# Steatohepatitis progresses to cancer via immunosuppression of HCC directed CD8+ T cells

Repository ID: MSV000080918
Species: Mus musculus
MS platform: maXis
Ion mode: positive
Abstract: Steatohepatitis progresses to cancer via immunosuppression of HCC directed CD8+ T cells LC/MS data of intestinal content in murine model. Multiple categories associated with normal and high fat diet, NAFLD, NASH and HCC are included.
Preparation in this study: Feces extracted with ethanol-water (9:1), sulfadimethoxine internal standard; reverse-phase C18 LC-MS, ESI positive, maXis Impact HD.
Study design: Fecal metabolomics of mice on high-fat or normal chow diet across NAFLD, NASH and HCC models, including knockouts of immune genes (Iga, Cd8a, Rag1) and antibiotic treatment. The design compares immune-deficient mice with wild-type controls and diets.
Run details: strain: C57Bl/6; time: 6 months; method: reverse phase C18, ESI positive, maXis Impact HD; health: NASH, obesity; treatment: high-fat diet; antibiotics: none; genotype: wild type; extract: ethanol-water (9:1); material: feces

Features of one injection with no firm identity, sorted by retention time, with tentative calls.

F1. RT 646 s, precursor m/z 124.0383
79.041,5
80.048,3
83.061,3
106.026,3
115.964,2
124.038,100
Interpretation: Likely formula C6H5NO2 ([M+H]+, ion C6H6NO2+).

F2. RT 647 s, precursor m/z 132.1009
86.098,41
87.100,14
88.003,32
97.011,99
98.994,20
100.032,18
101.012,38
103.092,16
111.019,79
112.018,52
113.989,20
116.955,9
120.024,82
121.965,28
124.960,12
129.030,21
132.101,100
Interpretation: Composition C6H14NO2+; not identified further. This scan alone may not settle the call. Much of the strong signal is not assigned to this ion.

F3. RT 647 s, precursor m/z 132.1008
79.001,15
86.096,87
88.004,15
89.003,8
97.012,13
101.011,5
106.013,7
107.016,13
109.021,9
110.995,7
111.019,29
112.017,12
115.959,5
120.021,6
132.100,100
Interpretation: Tentative composition C6H14NO2+.

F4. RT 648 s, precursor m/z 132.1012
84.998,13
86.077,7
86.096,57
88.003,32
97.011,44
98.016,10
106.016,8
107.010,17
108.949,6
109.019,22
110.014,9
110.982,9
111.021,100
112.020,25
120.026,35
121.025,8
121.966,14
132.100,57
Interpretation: Composition C6H14NO2+; not identified further. Much of the strong signal is not assigned to this ion.

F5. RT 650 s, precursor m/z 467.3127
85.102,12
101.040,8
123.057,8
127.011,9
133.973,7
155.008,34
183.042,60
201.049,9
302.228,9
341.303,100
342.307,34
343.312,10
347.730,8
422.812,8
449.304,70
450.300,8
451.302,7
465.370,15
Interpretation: Neutral losses: H2O to 449.304. Low-mass fragments fit 85.102 C6H13+.

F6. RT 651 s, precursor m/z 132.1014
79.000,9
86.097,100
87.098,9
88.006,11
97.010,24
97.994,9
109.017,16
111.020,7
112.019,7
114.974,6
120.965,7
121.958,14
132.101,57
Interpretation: [M+H]+ of C6H13NO2; a weak lead is Leucine, CC(C)CC(N)C(=O)O or something close to it. Likely class: Carboxylic acids and derivatives. This scan alone may not settle the call.
Ranked candidates for C6H13NO2 [M+H]+: Leucine, CC(C)CC(N)C(=O)O (0.58); Isoleucine, CCC(C)C(N)C(=O)O (0.08); none of these (0.34)
Peaks: m/z 132.101 C6H14NO2+ precursor; m/z 86.097 C5H12N+ (CH2O2 lost)

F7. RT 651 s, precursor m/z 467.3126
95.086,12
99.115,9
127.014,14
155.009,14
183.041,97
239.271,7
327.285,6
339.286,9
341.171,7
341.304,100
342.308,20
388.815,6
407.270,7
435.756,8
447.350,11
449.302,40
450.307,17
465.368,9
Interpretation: Likely formula C23H47O7P ([M+H]+, ion C23H48O7P+).
Ranked candidates for C23H47O7P [M+H]+: CCCCCCCCCCCCCCCCCC(=O)OCC(O)COP(=O)(O)OCC (in silico) (0.15); CCCCCCCCCCCCCCCCCC(=O)OCC(O)COP(=O)(OC)OC (in silico) (0.06); none of these (0.79)
Peaks: m/z 449.302 C23H46O6P+ (H2O lost); m/z 341.304 C21H41O3+ (C2H7O4P lost); m/z 341.171 C14H30O7P+ (C9H18 lost); m/z 339.286 C21H39O3+ (C2H9O4P lost); m/z 327.285 C20H39O3+ (C3H9O4P lost); m/z 239.271 C17H35+; m/z 183.041 C5H12O5P+; m/z 155.009 C3H8O5P+; m/z 127.014 C2H8O4P+; m/z 99.115 C7H15+; m/z 95.086 C7H11+

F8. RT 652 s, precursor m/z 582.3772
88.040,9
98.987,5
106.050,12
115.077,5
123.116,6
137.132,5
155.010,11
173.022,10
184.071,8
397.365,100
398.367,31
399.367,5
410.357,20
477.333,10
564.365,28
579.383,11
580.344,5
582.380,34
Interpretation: Tentatively the lipid LPS 22:0 (C28H56NO9P, [M+H]+).
Peaks: m/z 582.380 C28H57NO9P+ precursor; m/z 564.365 C28H55NO8P+ (H2O lost); m/z 477.333 C25H50O6P+ (C3H7NO3 lost); m/z 397.365 C25H49O3+ (C3H8NO6P lost); m/z 184.071 C5H15NO4P+; m/z 155.010 C3H8O5P+; m/z 137.132 C10H17+; m/z 123.116 C9H15+; m/z 106.050 C3H8NO3+; m/z 88.040 C3H6NO2+

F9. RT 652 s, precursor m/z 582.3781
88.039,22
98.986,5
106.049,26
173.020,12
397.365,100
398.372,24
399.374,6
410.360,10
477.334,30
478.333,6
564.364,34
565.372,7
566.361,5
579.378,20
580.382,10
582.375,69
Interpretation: Tentatively the lipid LPS 22:0 (C28H56NO9P, [M+H]+). This scan alone may not settle the call.
Peaks: m/z 582.375 C28H57NO9P+ precursor; m/z 564.364 C28H55NO8P+ (H2O lost); m/z 477.334 C25H50O6P+ (C3H7NO3 lost); m/z 410.360 C25H48NO3+ (C3H9O6P lost); m/z 397.365 C25H49O3+ (C3H8NO6P lost); m/z 173.020 C3H10O6P+; m/z 106.049 C3H8NO3+; m/z 88.039 C3H6NO2+

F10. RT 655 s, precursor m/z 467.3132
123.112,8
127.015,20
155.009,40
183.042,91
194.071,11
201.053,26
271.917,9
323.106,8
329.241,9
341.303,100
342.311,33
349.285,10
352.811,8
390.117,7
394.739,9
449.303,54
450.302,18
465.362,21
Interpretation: Likely formula C23H47O7P ([M+H]+, ion C23H48O7P+).
Ranked candidates for C23H47O7P [M+H]+: CCCCCCCCCCCCCCCCCC(=O)OCC(O)COP(=O)(O)OCC (in silico) (0.15); CCCCCCCCCCCCCCCCCC(=O)OCC(O)COP(=O)(OC)OC (in silico) (0.06); none of these (0.79)
Peaks: m/z 449.303 C23H46O6P+ (H2O lost); m/z 349.285 C19H42O3P+ (C4H6O4 lost); m/z 341.303 C21H41O3+ (C2H7O4P lost); m/z 183.042 C5H12O5P+; m/z 155.009 C3H8O5P+; m/z 127.015 C2H8O4P+

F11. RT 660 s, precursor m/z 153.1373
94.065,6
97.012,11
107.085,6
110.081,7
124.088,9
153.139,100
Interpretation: Tentative composition C9H17N2+. This scan alone may not settle the call.

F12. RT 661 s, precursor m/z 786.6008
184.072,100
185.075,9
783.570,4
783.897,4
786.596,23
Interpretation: Tentative composition C44H85NO8P+. Likely class: Glycerophospholipids.
Peaks: m/z 786.596 C44H85NO8P+ precursor; m/z 184.072 C5H15NO4P+

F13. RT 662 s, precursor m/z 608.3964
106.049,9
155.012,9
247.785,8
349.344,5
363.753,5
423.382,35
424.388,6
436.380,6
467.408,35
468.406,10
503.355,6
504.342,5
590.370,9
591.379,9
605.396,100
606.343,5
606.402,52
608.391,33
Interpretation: Tentative composition C30H59NO9P+. This scan alone may not settle the call. Much of the strong signal is not assigned to this ion.

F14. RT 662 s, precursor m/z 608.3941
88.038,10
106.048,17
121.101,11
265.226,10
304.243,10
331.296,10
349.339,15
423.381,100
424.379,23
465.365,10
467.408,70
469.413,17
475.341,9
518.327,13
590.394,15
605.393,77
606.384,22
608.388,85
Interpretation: Likely the lipid LPS 24:1 (C30H58NO9P, [M+H]+). This scan alone may not settle the call.
Peaks: m/z 608.388 C30H59NO9P+ precursor; m/z 475.341 C29H47O5+ (CH12NO4P lost); m/z 467.408 C29H55O4+ (CH4NO5P lost); m/z 424.379 C26H50NO3+ (C4H9O6P lost); m/z 423.381 C27H51O3+ (C3H8NO6P lost); m/z 331.296 C23H39O+; m/z 121.101 C9H13+; m/z 88.038 C3H6NO2+

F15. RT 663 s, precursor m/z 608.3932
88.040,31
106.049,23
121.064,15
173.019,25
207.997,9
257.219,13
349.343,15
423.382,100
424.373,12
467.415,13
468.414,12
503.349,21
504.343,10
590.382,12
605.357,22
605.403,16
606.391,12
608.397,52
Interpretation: Neutral losses: H2O to 590.382. Low-mass fragments fit 106.049 C3H8NO3+, 88.040 C3H6NO2+.

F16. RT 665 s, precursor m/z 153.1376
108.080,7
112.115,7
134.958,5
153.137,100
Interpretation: Tentative composition C9H17N2+.

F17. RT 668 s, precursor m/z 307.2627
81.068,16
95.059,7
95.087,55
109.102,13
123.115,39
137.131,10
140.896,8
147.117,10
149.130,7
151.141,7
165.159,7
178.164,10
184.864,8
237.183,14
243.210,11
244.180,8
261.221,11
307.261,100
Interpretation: Composition C20H35O2+; not identified further.

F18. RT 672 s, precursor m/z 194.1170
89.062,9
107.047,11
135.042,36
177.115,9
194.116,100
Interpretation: Likely formula C11H15NO2 ([M+H]+, ion C11H16NO2+).

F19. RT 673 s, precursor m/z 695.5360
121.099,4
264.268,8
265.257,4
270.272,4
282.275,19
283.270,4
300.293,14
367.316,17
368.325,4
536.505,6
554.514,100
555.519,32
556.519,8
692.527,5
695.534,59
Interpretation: Tentatively the lipid PE 31:0 (C36H72NO8P, [M+NH4]+). This scan alone may not settle the call.
Peaks: m/z 695.534 C36H76N2O8P+ precursor; m/z 554.514 C34H68NO4+ (C2H8NO4P lost); m/z 536.505 C34H66NO3+ (C2H10NO5P lost); m/z 367.316 C23H43O3+; m/z 264.268 C18H34N+; m/z 121.099 C9H13+

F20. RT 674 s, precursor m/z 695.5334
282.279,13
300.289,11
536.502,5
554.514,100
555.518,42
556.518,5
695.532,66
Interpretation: Tentatively the lipid PE 31:0 (C36H72NO8P, [M+NH4]+). This scan alone may not settle the call.
Peaks: m/z 695.532 C36H76N2O8P+ precursor; m/z 554.514 C34H68NO4+ (C2H8NO4P lost); m/z 536.502 C34H66NO3+ (C2H10NO5P lost); m/z 300.289 C18H38NO2+; m/z 282.279 C18H36NO+

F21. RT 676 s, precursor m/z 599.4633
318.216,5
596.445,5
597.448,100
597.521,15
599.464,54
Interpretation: Tentative composition C36H64NaO5+. This ion alone may not settle the call.

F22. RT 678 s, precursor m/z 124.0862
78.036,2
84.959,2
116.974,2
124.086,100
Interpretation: Composition C6H10N3+; not identified further. This scan alone may not settle the call.

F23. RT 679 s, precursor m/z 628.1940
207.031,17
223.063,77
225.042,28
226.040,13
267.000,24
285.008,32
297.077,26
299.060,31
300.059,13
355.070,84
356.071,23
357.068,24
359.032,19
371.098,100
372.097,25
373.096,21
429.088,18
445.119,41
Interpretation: Likely siloxane background ion. This scan alone may not settle the call.

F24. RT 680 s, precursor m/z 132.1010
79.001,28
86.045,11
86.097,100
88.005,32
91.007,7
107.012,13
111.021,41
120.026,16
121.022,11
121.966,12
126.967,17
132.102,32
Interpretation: Likely formula C6H13NO2 ([M+H]+, ion C6H14NO2+). Much of the strong signal is not assigned to this ion.

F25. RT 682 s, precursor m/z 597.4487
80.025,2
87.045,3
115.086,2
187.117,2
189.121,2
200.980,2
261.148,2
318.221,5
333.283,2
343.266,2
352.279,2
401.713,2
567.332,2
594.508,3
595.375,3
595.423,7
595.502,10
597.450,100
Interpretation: Tentative composition C38H61O5+. This scan alone may not settle the call.
